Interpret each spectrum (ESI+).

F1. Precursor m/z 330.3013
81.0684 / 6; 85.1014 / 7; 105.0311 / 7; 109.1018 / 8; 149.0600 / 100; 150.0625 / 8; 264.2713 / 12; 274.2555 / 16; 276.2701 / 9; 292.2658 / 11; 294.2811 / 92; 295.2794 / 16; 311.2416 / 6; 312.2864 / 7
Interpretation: Ion formula probably C19H40NO3+. Retention time: 300 s.

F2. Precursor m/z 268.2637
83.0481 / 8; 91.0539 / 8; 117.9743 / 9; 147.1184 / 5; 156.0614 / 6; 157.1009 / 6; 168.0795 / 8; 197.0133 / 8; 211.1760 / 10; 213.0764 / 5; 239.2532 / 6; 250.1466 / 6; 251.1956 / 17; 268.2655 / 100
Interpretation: Unknown. Retention time: 305 s.

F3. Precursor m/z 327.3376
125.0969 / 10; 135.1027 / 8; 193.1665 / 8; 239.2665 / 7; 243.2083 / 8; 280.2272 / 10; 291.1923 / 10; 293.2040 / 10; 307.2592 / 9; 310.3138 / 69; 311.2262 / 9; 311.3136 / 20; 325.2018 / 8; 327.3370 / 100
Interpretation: Small ions: 125.0969 C8H13O+. Retention time: 339 s.

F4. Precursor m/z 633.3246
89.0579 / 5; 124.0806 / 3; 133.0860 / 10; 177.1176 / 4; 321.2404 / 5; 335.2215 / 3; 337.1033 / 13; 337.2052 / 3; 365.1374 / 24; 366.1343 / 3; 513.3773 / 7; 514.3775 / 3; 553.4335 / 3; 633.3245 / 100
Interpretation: No annotation. Retention time: 363 s.

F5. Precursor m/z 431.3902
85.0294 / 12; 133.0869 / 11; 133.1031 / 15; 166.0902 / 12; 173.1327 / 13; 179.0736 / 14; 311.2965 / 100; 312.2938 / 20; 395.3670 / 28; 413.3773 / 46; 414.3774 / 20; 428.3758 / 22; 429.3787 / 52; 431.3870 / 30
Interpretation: Ion formula probably C29H51O2+. Estimated probability 0.83. Retention time: 405 s.
Fragment ions: 85.0294 = C4H5O2+ | 173.1327 = C13H17+ | 311.2965 = C20H39O2+ | 395.3670 = C29H47+ | 413.3773 = C29H49O+ | 431.3870 = precursor

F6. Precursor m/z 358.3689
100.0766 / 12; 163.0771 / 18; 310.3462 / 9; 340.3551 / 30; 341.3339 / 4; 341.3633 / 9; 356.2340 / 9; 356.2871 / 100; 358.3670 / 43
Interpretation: Ion formula probably C22H48NO2+. A better scan would help confirm this. Much of the strong signal is not assigned to this ion. Retention time: 410 s.

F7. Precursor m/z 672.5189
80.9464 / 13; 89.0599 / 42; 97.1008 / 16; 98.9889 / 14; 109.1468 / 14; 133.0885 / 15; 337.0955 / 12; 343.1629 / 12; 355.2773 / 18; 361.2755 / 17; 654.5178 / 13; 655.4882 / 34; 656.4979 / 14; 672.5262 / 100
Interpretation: Small ions: 97.1008 C7H13+, 89.0599 C4H9O2+. Retention time: 416 s.

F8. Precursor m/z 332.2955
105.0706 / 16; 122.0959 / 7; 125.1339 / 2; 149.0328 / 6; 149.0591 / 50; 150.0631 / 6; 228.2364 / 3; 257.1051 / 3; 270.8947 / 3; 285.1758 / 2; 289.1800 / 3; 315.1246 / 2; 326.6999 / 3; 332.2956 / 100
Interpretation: Small ions: 122.0959 C8H12N+, 105.0706 C8H9+. Retention time: 445 s.

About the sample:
Sample origin: Homo sapiens
Acquired on: maXis
Sample: material: feces
Data set: Danone fermentation study
